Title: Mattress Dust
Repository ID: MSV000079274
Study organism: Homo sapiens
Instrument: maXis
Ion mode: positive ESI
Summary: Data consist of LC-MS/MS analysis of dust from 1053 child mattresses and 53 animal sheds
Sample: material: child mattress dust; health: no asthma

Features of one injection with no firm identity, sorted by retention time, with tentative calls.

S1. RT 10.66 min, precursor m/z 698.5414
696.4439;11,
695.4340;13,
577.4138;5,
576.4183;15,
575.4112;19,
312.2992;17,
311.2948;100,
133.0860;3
Tentatively CCCCCCCCCCCCCCCCCC(=O)OCCOCCOCCOCCOCCOCCOCCOCCOCCO or a related isomer (C36H72O11, [M+NH4]+). Likely class: Fatty Acyls. A better scan would help confirm this.
Ranked candidates for C36H72O11 [M+NH4]+: CCCCCCCCCCCCCCCCCC(=O)OCCOCCOCCOCCOCCOCCOCCOCCOCCO 0.64; other 0.36
Assigned peaks: 311.2948 C20H39O2+

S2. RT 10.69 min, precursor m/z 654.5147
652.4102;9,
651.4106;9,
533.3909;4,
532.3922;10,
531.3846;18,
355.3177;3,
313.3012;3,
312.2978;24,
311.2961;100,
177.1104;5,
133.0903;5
Likely formula C34H68O10 ([M+NH4]+, ion C34H72NO10+). Another ion of the same compound would help confirm this.
Assigned peaks: 311.2961 C20H39O2+

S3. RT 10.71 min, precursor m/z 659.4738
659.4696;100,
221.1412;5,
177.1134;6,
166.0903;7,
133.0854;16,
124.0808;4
Tentatively CCCCCCCCCCCCCCCCCC(=O)OCCOCCOCCOCCOCCOCCOCCOCCO or a related isomer (C34H68O10, [M+Na]+). A better scan would help confirm this.
Ranked candidates for C34H68O10 [M+Na]+: CCCCCCCCCCCCCCCCCC(=O)OCCOCCOCCOCCOCCOCCOCCOCCO 0.58; other 0.42

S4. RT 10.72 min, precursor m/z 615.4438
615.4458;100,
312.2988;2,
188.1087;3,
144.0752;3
The ion is C32H64NaO9+. Another ion of the same compound would help confirm this.

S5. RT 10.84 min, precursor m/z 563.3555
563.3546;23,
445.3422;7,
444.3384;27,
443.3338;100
Ion formula probably C30H52NaO8+.
Ranked candidates for C30H52O8 [M+Na]+: CCCCCCCCCCCCCOCCOCCOCCOCCOCCOC(=O)c1ccccc1O (in silico) 0.14; other 0.86

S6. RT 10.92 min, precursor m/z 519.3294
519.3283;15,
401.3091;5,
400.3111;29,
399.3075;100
Likely formula C28H48O7 ([M+Na]+, ion C28H48NaO7+).
Ranked candidates for C28H48O7 [M+Na]+: CCCCCCCCCCCCCOCCOCCOCCOCCOC(=O)c1ccccc1O (in silico) 0.12; other 0.88

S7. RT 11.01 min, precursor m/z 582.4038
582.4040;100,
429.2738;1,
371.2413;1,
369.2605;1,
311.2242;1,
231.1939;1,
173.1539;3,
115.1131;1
Candidate ion formulas, none certain: C32H56NO8+ 0.09. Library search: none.

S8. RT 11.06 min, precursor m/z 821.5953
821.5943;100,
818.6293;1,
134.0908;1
Ion formula probably C42H86NaO13+. A better scan would help confirm this.

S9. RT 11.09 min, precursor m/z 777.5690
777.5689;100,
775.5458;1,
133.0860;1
Likely formula C40H82O12 ([M+Na]+, ion C40H82NaO12+). Likely class: Organooxygen compounds. Another ion of the same compound would help confirm this.
Assigned peaks: 777.5689 C40H82NaO12+ precursor; 133.0860 C6H13O3+

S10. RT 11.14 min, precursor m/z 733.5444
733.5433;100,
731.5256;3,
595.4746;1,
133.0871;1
Ion formula probably C38H78NaO11+. A better scan would help confirm this.

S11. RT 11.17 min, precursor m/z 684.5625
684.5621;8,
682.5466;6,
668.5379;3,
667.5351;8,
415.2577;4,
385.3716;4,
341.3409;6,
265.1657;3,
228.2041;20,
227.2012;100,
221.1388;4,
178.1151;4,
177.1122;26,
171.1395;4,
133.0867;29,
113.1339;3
Tentatively CCCCCCCCCCCCCCCCCCOCCOCCOCCOCCOCCOCCOCCOCCOCCO or a related isomer (C36H74O10, [M+NH4]+). Likely class: Organooxygen compounds.
Ranked candidates for C36H74O10 [M+NH4]+: CCCCCCCCCCCCCCCCCCOCCOCCOCCOCCOCCOCCOCCOCCOCCO 0.31; other 0.69
Assigned peaks: 684.5621 C36H78NO10+ precursor; 667.5351 C36H75O10+ (NH3 lost); 341.3409 C22H45O2+; 227.2012 C14H27O2+; 171.1395 C10H19O2+

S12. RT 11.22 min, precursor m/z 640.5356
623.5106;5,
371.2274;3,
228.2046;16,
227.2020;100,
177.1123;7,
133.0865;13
Tentatively CCCCCCCCCCCCCCCCCCOCCOCCOCCOCCOCCOCCOCCOCCO or a related isomer (C34H70O9, [M+NH4]+). Likely class: Organooxygen compounds.
Ranked candidates for C34H70O9 [M+NH4]+: CCCCCCCCCCCCCCCCCCOCCOCCOCCOCCOCCOCCOCCOCCO 0.39; other 0.61
Assigned peaks: 623.5106 C34H71O9+ (NH3 lost); 227.2020 C14H27O2+

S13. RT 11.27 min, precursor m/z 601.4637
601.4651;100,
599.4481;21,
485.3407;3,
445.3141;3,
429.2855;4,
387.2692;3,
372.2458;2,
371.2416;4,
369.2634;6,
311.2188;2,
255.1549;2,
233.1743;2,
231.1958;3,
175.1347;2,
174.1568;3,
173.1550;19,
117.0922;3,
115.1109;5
Likely formula C32H66O8 ([M+Na]+, ion C32H66NaO8+). Another ion of the same compound would help confirm this.
Assigned peaks: 601.4651 C32H66NaO8+ precursor; 485.3407 C25H50NaO7+ (C7H16O lost); 445.3141 C22H46NaO7+ (C10H20O lost); 429.2855 C21H42NaO7+ (C11H24O lost); 387.2692 C19H40NaO6+; 371.2416 C18H36NaO6+; 369.2634 C19H38NaO5+; 255.1549 C12H24NaO4+; 233.1743 C12H25O4+; 231.1958 C13H27O3+; 175.1347 C9H19O3+; 173.1550 C10H21O2+; 117.0922 C6H13O2+; 115.1109 C7H15O+

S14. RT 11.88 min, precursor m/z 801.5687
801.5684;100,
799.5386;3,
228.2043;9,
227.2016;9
Ion formula probably C42H82NaO12+. Another ion of the same compound would help confirm this.

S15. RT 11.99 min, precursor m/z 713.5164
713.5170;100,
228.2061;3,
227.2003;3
Likely formula C38H74O10 ([M+Na]+, ion C38H74NaO10+). Likely class: Glycerolipids. Another ion of the same compound would help confirm this.
Assigned peaks: 713.5170 C38H74NaO10+ precursor; 227.2003 C14H27O2+

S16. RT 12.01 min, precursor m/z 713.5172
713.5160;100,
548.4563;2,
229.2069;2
Ion formula probably C38H74NaO10+. Another ion of the same compound would help confirm this.

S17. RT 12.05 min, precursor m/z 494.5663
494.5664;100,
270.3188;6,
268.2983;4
The ion is C34H72N+. A better scan would help confirm this.

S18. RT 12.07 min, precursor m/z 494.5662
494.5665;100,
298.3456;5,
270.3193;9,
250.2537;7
Ion formula probably C34H72N+.

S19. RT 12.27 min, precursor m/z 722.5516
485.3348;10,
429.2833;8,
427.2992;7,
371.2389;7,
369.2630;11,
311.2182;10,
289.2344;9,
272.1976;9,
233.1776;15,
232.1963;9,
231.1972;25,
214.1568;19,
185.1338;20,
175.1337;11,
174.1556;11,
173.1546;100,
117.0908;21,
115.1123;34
Candidate ion formulas, none certain: C42H76NO8+ 0.15. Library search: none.

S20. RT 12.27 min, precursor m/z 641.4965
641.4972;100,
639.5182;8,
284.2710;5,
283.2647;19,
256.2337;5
Ion formula probably C35H70NaO8+. A better scan would help confirm this.
Ranked candidates for C35H70O8 [M+Na]+: CCCCCCCCCCCCCCCC(=O)OCCOCCOCCOCCOCCOCCOCCCCCCC 0.29; other 0.71
Assigned peaks: 641.4972 C35H70NaO8+ precursor; 283.2647 C18H35O2+

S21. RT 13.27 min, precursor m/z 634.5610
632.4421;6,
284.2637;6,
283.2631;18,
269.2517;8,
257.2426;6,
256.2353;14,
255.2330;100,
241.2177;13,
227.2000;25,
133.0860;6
Ion formula probably C36H76NO7+.
Assigned peaks: 283.2631 C18H35O2+; 255.2330 C16H31O2+; 241.2177 C15H29O2+; 227.2000 C14H27O2+

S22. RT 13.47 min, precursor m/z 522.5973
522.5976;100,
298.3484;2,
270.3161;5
The ion is C36H76N+. Likely class: Organonitrogen compounds.
Assigned peaks: 522.5976 C36H76N+ precursor; 298.3484 C20H44N+; 270.3161 C18H40N+

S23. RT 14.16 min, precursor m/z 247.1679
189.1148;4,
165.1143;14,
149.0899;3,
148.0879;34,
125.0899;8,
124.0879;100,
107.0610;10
Ion formula probably C12H19N6+.
Assigned peaks: 189.1148 C10H13N4+ (C2H6N2 lost); 165.1143 C8H13N4+ (C4H6N2 lost); 148.0879 C8H10N3+ (C4H9N3 lost); 124.0879 C6H10N3+ (C6H9N3 lost); 107.0610 C6H7N2+ (C6H12N4 lost)
